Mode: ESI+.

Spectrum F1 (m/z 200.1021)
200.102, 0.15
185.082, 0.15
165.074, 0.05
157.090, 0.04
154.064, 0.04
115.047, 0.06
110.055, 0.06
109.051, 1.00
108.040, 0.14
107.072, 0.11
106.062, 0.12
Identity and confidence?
Likely formula C8H13N3O3 ([M+H]+, ion C8H14N3O3+). Retention 3.7 min.
Peak formulas, by exact mass: 200.102 = precursor; 107.072 = C4H11O3+ loss of C4H3N3

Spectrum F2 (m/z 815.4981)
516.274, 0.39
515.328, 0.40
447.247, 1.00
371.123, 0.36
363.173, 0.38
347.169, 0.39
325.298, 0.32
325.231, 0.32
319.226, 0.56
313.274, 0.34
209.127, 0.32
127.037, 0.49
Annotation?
Tentative composition C44H72NaO12+. A better scan would help confirm this. Retention 6.9 min.
Peak formulas, by exact mass: 515.328 = C29H48NaO6+; 313.274 = C19H37O3+; 127.037 = C4H8NaO3+
Chance of each structure for C44H72O12 [M+Na]+: CCC(C(=O)O)C1CCC(C)C(C(C)C(O)C(C)C(=O)C(CC)C2OC3(C=CC(OC(C)=O)C4(CCC(C)(C5CCC(O)(CC)C(C)O5)O4)O3)C(C)CC2C)O1 32%; other 68%

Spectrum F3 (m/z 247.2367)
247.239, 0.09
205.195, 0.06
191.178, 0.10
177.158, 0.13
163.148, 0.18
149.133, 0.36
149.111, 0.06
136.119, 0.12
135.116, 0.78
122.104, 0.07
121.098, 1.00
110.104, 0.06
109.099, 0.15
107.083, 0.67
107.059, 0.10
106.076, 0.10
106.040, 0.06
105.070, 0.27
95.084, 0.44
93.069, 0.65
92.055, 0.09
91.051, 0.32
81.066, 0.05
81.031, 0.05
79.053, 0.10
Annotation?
Tentative composition C16H32Na+. Retention 7.1 min.

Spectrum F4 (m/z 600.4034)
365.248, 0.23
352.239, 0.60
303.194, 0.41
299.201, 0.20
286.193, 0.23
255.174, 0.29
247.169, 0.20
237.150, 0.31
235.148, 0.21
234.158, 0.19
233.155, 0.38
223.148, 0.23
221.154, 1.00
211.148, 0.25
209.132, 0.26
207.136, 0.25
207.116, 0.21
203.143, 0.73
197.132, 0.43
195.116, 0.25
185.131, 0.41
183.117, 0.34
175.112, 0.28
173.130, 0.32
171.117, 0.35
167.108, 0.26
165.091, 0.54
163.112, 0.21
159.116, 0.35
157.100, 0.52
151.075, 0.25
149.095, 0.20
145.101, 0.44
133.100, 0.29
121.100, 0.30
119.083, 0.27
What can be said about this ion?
Tentatively the lipid LPC 24:4 (C32H58NO7P, [M+H]+). A better scan would help confirm this. Retention 8.8 min.
Peak formulas, by exact mass: 303.194 = C19H27O3+; 247.169 = C16H23O2+; 237.150 = C14H21O3+; 233.155 = C15H21O2+; 221.154 = C14H21O2+; 209.132 = C16H17+; 207.136 = C13H19O2+; 203.143 = C14H19O+; 185.131 = C14H17+; 183.117 = C14H15+; 175.112 = C12H15O+; 171.117 = C13H15+; 167.108 = C10H15O2+; 165.091 = C10H13O2+; 163.112 = C11H15O+; 159.116 = C12H15+; 157.100 = C12H13+; 151.075 = C9H11O2+; 149.095 = C10H13O+; 145.101 = C11H13+; 133.100 = C10H13+; 121.100 = C9H13+

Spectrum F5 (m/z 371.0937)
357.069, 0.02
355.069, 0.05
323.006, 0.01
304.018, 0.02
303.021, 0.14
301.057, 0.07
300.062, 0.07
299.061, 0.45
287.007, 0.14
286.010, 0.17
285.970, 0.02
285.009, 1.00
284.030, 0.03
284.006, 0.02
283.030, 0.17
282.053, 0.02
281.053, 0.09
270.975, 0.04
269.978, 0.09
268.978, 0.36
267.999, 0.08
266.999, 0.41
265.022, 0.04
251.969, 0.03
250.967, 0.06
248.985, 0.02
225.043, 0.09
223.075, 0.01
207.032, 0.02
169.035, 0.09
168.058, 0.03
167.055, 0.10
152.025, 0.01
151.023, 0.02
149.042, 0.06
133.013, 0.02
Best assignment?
Likely siloxane background ion. Retention 10.0 min.

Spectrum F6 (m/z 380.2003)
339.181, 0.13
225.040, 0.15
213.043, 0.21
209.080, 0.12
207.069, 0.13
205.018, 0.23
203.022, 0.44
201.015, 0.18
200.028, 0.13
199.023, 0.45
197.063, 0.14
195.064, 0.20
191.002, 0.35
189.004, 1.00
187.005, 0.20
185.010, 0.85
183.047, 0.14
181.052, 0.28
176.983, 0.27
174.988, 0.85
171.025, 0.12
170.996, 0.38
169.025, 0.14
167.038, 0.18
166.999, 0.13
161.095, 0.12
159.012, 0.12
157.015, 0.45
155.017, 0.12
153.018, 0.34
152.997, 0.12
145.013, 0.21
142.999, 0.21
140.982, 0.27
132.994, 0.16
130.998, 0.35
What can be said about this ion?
Likely metal adduct ion. Retention 10.2 min.

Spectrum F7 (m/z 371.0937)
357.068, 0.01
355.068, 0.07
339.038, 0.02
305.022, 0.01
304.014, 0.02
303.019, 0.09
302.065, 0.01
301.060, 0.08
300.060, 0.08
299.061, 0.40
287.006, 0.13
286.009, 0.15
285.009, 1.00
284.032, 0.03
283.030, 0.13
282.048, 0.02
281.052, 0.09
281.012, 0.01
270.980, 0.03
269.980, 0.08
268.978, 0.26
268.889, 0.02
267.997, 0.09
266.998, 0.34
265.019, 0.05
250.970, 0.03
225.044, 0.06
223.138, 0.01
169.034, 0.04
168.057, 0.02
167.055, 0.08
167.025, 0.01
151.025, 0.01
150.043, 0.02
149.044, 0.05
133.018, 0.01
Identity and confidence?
Likely siloxane background ion. Retention 11.4 min.

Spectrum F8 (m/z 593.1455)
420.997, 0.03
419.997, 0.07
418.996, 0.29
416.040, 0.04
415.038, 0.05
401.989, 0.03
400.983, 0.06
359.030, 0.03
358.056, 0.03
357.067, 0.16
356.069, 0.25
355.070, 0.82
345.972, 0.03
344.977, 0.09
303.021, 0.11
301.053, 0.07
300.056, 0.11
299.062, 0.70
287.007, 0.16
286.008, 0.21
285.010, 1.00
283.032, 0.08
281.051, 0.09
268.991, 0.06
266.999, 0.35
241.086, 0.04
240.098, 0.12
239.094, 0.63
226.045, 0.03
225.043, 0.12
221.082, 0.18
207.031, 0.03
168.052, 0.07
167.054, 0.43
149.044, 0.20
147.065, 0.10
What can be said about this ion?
Likely siloxane background ion. Retention 11.5 min.

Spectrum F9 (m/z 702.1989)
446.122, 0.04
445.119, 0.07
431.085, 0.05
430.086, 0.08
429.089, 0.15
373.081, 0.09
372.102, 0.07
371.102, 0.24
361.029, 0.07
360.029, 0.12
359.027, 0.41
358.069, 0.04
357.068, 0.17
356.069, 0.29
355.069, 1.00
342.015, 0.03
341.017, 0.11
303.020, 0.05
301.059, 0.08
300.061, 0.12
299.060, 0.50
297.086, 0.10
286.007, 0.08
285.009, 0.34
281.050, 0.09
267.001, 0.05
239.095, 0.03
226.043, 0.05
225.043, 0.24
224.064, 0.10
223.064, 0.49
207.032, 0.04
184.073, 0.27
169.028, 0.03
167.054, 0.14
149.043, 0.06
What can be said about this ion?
Likely siloxane background ion. Retention 12.6 min.

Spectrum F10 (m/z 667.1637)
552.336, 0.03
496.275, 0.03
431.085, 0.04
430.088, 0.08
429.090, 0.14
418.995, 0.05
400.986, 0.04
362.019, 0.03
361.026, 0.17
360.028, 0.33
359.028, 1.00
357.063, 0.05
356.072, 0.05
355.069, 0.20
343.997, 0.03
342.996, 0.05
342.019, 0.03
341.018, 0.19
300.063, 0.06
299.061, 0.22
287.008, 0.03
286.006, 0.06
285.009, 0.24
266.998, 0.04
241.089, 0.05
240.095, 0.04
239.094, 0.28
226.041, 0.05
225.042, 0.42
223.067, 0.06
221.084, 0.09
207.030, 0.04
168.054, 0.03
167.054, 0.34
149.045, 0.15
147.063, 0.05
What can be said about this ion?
Likely siloxane background ion. Retention 12.6 min.

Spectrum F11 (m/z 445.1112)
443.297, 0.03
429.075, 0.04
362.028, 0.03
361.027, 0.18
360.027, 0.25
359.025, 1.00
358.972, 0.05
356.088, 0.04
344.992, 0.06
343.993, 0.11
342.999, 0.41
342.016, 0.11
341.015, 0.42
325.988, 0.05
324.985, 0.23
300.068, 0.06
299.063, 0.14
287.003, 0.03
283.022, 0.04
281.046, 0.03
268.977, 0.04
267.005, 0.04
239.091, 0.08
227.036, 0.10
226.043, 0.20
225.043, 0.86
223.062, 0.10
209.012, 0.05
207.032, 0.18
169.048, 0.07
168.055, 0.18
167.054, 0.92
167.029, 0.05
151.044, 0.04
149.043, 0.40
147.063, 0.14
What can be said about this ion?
Likely siloxane background ion. Retention 12.6 min.

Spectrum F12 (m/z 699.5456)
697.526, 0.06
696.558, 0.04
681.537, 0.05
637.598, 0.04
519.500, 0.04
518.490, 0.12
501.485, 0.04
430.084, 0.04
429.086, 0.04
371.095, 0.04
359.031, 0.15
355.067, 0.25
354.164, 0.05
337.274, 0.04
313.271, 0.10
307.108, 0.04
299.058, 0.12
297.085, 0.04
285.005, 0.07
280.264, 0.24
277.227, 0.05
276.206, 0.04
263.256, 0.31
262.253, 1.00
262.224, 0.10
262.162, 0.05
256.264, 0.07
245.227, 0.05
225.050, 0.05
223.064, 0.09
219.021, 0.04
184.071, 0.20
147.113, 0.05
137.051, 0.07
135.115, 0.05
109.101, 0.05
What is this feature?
Tentatively the lipid SM 34:3;O2 (C39H75N2O6P, [M+H]+). Retention 12.7 min.
Peak formulas, by exact mass: 681.537 = C39H74N2O5P+ loss of H2O; 313.271 = C19H37O3+; 280.264 = C18H34NO+; 262.253 = C18H32N+; 256.264 = C16H34NO+; 245.227 = C18H29+; 184.071 = C5H15NO4P+; 147.113 = C6H15N2O2+; 135.115 = C10H15+; 109.101 = C8H13+

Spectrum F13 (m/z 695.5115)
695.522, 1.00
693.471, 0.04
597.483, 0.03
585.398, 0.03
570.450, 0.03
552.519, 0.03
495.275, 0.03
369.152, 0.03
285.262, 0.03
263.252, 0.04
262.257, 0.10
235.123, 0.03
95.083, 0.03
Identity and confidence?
Tentative composition C40H71O9+. This ion alone may not settle the call. Retention 12.7 min.

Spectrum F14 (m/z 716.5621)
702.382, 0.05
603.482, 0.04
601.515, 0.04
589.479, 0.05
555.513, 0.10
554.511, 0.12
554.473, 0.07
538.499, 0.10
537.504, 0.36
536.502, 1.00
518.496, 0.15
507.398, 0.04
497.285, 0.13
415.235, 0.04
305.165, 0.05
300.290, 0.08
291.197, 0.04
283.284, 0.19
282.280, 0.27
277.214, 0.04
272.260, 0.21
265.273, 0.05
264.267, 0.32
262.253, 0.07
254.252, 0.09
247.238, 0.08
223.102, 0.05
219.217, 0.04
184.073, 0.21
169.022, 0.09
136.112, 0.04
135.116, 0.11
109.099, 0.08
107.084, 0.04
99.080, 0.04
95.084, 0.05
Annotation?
Probably HexCer 34:1;O3, C40H77NO9, as [M+H]+. A better scan would help confirm this. Retention 12.8 min.
Peak formulas, by exact mass: 603.482 = C34H67O8+; 601.515 = C39H69O4+; 589.479 = C37H65O5+; 555.513 = C38H67O2+; 554.511 = C34H68NO4+; 554.473 = C33H64NO5+; 538.499 = C37H64NO+; 536.502 = C34H66NO3+; 518.496 = C34H64NO2+; 300.290 = C18H38NO2+; 291.197 = C18H27O3+; 282.280 = C18H36NO+; 277.214 = C18H29O2+; 272.260 = C16H34NO2+; 264.267 = C18H34N+; 262.253 = C18H32N+; 136.112 = C9H14N+; 135.116 = C10H15+; 99.080 = C6H11O+; 95.084 = C7H11+

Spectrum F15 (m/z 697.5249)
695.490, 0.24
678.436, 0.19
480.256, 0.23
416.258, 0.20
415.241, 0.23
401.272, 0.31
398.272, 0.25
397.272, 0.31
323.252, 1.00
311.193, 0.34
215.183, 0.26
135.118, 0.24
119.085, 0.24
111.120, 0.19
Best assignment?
Tentative composition C40H73O9+. This ion alone may not settle the call. Retention 13.3 min.

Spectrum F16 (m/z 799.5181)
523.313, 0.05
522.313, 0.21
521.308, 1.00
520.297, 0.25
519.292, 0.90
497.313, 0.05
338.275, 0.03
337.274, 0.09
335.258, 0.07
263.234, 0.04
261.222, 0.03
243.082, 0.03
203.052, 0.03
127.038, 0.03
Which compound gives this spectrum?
Tentative composition C45H77NaO8P+. This ion alone may not settle the call. Retention 13.4 min.

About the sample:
Organism or sample type: Homo sapiens and Solanum lycopersicum mixture
Mass spectrometer: maXis
This injection: serum percent: 0; material: mixture of human serum (NIST SRM 1950), human fecal extracts and tomato seedling extract; extract: 70/30 methanol/water, SPE Oasis HLB
Dataset: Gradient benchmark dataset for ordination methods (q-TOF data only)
